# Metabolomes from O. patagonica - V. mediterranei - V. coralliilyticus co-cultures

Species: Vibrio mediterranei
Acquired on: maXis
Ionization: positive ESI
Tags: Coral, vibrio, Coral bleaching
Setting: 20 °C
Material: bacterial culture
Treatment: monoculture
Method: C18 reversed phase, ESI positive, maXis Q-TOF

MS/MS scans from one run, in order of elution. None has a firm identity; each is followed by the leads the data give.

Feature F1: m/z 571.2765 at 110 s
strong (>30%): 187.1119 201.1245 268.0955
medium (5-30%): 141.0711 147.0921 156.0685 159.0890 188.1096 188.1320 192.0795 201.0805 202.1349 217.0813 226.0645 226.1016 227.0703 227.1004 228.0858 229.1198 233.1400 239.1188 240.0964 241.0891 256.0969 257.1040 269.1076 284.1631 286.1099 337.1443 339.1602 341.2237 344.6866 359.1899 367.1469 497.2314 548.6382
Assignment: Ion formula probably C24H39N6O10+. A better scan would help confirm this. (p = 0.67).
Fragment ions: 367.1469 = C12H23N4O9+; 341.2237 = C21H29N2O2+; 256.0969 = C15H14NO3+; 239.1188 = C15H15N2O+; 228.0858 = C10H14NO5+; 227.0703 = C14H11O3+; 217.0813 = C8H13N2O5+; 202.1349 = C12H16N3+; 201.1245 = C9H17N2O3+; 192.0795 = C14H10N+; 187.1119 = C13H15O+; 147.0921 = C9H11N2+; 141.0711 = C11H9+

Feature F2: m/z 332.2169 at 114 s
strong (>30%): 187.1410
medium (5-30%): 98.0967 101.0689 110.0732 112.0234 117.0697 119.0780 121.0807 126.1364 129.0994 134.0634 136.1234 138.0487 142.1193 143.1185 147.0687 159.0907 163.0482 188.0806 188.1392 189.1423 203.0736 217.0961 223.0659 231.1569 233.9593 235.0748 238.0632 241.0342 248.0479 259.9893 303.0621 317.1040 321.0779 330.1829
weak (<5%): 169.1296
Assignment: Low-mass fragments fit 117.0697 C9H9+, 98.0967 C6H12N+.

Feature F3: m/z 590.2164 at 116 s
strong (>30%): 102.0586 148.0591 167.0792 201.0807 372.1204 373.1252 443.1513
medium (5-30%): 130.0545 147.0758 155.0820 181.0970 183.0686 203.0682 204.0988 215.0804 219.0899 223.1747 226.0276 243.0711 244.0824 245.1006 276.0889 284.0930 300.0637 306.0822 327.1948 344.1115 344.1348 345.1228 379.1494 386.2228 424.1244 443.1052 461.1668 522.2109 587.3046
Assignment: Ion C23H36N5O11S+, likely [M+H]+ of C23H35N5O11S; structure open. A better scan would help confirm this. (p = 0.72).
Candidates for C23H35N5O11S [M+H]+, with the chance of each: 16% CSCCC(NC(=O)C1CCC(=O)N1)C(=O)NC(CCC(=O)O)C(=O)NC(C)C(=O)NC(CCC(=O)O)C(=O)O (in silico); 84% something else
Fragment ions: 522.2109 = C21H36N3O10S+ (loss of C2N2O); 219.0899 = C7H15N4O2S+; 204.0988 = C7H14N3O4+; 201.0807 = C7H13N4OS+; 181.0970 = C9H13N2O2+; 155.0820 = C7H11N2O2+; 147.0758 = C5H11N2O3+

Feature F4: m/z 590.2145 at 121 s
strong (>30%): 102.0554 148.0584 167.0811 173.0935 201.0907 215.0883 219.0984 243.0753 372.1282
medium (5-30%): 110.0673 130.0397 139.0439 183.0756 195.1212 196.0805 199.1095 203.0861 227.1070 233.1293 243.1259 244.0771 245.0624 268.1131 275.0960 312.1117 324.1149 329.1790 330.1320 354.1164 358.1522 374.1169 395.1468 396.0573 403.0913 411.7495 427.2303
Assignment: Ion C23H36N5O11S+, likely [M+H]+ of C23H35N5O11S; structure open. A better scan would help confirm this. (p = 0.85).
Candidates for C23H35N5O11S [M+H]+, with the chance of each: 18% CSCCC(NC(=O)C1CCC(=O)N1)C(=O)NC(CCC(=O)O)C(=O)NC(C)C(=O)NC(CCC(=O)O)C(=O)O (in silico); 82% something else
Fragment ions: 403.0913 = C14H19N4O8S+; 233.1293 = C13H17N2O2+; 219.0984 = C8H15N2O5+; 201.0907 = C13H13O2+; 199.1095 = C9H15N2O3+; 195.1212 = C12H19S+; 183.0756 = C8H11N2O3+; 173.0935 = C7H13N2O3+; 167.0811 = C8H11N2O2+; 130.0397 = C7H4N3+; 102.0554 = C4H8NO2+

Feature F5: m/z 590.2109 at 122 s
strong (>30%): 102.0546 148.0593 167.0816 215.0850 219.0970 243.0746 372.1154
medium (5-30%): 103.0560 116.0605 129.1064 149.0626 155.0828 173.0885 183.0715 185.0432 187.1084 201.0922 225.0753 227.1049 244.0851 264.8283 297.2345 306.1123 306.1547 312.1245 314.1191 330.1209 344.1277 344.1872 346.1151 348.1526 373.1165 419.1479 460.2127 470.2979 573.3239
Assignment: Ion C23H36N5O11S+, likely [M+H]+ of C23H35N5O11S; structure open. Class: Polypeptides. A better scan would help confirm this. (p = 0.92).
Candidates for C23H35N5O11S [M+H]+, with the chance of each: 21% CSCCC(NC(=O)C1CCC(=O)N1)C(=O)NC(CCC(=O)O)C(=O)NC(C)C(=O)NC(CCC(=O)O)C(=O)O (in silico); 79% something else
Fragment ions: 460.2127 = C20H34N3O7S+; 372.1154 = C13H18N5O8+; 201.0922 = C13H13O2+; 187.1084 = C8H15N2O3+; 167.0816 = C8H11N2O2+; 155.0828 = C7H11N2O2+; 102.0546 = C4H8NO2+

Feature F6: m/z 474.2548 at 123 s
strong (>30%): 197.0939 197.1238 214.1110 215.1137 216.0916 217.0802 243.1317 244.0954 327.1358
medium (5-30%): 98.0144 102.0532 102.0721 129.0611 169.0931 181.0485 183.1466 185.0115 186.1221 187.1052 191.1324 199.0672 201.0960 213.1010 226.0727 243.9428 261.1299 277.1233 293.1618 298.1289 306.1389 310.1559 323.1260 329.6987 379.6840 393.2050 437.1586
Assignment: Ion C20H36N5O8+, likely [M+H]+ of C20H35N5O8; structure open. A better scan would help confirm this. (p = 0.92).
Candidates for C20H35N5O8 [M+H]+, with the chance of each: 10% CC(C)CC(NC(=O)C(CCC(=O)O)NC(=O)C(CC(N)=O)NC(=O)C(N)C(C)C)C(=O)O (in silico); 4% CCC(C)C(NC(=O)C(CCC(=O)O)NC(=O)C(CC(N)=O)NC(=O)C(N)C(C)C)C(=O)O (in silico); 86% something else
Fragment ions: 327.1358 = C18H19N2O4+; 310.1559 = C18H20N3O2+; 306.1389 = C10H20N5O6+; 298.1289 = C14H20NO6+; 243.1317 = C6H19N4O6+; 215.1137 = C8H15N4O3+; 197.1238 = C5H17N4O4+; 197.0939 = C9H13N2O3+

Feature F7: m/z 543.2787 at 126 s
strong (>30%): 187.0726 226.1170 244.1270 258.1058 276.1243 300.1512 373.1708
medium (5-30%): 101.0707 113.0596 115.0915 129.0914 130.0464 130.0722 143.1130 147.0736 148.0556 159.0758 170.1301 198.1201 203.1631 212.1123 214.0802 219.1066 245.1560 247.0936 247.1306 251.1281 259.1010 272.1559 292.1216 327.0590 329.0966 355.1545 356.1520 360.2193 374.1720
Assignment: Ion C23H39N6O9+, likely [M+H]+ of C23H38N6O9; structure open. A better scan would help confirm this. (p = 0.89).
Fragment ions: 356.1520 = C20H22NO5+; 329.0966 = C13H17N2O8+; 327.0590 = C11H11N4O8+; 300.1512 = C8H22N5O7+; 272.1559 = C7H22N5O6+; 258.1058 = C5H16N5O7+; 244.1270 = C5H18N5O6+; 212.1123 = C7H18NO6+; 159.0758 = C6H11N2O3+; 129.0914 = C7H13O2+; 113.0596 = C6H9O2+; 101.0707 = C4H9N2O+

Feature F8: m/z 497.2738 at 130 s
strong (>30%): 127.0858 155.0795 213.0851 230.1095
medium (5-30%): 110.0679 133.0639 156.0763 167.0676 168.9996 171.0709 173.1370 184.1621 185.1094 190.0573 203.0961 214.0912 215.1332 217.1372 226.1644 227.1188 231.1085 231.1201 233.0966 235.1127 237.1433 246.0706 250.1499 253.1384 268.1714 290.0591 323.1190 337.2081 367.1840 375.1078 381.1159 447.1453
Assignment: Ion formula probably C22H37N6O7+. (p = 0.57).
Candidates for C22H36N6O7 [M+H]+, with the chance of each: 29% CCC(C)C(NC(=O)C1CCCN1C(=O)CN)C(=O)N1CCCC1C(=O)NC(CC(N)=O)C(=O)O; 4% CCC(C)C(NC(=O)CNC(=O)C1CCCN1)C(=O)N1CCCC1C(=O)NC(CC(N)=O)C(=O)O (in silico); 67% something else
Fragment ions: 367.1840 = C18H27N2O6+; 337.2081 = C13H29N4O6+; 268.1714 = C18H22NO+; 250.1499 = C8H20N5O4+; 235.1127 = C17H15O+; 233.0966 = C17H13O+; 231.1201 = C7H15N6O3+; 231.1085 = C8H15N4O4+; 227.1188 = C14H15N2O+; 168.9996 = C4HN4O4+; 156.0763 = C6H10N3O2+; 133.0639 = C9H9O+; 127.0858 = C6H11N2O+

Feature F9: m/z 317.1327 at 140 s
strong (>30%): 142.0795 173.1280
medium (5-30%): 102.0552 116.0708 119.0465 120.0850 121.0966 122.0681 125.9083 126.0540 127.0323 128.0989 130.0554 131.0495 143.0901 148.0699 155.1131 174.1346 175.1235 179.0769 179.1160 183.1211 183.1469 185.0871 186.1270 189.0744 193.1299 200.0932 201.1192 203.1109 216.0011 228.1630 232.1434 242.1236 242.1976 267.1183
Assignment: Low-mass fragments fit 121.0966 C4H13N2O2+, 116.0708 C5H10NO2+, 102.0552 C4H8NO2+.

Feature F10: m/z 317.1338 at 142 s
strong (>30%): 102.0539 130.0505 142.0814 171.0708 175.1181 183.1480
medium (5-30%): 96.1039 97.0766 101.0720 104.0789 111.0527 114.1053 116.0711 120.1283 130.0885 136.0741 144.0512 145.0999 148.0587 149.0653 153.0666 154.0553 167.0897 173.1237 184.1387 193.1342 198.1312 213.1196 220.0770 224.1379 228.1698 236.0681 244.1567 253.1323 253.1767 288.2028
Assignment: Ion formula probably C13H21N2O7+. The call may need more than this one scan.

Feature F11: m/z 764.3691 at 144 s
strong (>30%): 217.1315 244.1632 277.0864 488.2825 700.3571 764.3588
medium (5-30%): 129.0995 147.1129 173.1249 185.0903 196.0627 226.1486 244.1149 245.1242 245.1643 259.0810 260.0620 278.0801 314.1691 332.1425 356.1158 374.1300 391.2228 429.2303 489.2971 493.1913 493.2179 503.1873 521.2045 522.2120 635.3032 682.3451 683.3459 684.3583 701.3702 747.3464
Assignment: Ion formula probably C35H54N7O10S+. A better scan would help confirm this. (p = 0.71).
Fragment ions: 764.3588 = C35H54N7O10S+ precursor; 245.1242 = C9H17N4O4+; 147.1129 = C6H15N2O2+

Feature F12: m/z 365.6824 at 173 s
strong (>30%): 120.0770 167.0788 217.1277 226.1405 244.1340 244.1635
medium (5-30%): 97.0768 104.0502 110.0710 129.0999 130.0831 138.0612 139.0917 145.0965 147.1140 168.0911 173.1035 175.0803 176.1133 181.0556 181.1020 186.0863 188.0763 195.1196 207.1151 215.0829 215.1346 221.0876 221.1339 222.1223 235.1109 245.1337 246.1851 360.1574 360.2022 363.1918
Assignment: Low-mass fragments fit 145.0965 C6H13N2O2+, 104.0502 C7H6N+, 97.0768 C5H9N2+.

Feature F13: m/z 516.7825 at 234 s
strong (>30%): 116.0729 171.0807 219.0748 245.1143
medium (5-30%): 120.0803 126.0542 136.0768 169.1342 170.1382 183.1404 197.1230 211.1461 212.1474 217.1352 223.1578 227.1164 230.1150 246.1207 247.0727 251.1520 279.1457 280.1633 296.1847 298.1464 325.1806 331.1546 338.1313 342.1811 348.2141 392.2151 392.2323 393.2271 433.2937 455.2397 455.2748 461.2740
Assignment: Low-mass fragments fit 136.0768 C8H10NO+.

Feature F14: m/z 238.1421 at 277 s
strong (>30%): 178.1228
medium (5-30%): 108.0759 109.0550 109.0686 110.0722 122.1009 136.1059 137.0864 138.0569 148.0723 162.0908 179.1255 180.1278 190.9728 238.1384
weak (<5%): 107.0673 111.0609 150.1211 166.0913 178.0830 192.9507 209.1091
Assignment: Ion C13H20NO3+, likely [M+H]+ of C13H19NO3; structure open. A better scan would help confirm this. (p = 0.83).
Fragment ions: 178.1228 = C11H16NO+ (loss of C2H4O2); 162.0908 = C10H12NO+ (loss of C3H8O2)

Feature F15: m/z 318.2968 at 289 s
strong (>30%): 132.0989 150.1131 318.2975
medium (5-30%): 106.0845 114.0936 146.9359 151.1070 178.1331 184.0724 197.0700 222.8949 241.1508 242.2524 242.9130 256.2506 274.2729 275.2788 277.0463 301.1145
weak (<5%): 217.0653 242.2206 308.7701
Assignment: Not annotated.

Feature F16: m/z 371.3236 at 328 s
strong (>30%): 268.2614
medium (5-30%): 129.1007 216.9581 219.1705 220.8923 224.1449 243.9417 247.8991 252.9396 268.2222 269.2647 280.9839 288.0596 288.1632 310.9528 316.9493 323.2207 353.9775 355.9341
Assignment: Ion formula probably C21H43N2O3+. A better scan would help confirm this. Some main peaks are unassigned, so the spectrum may be mixed.
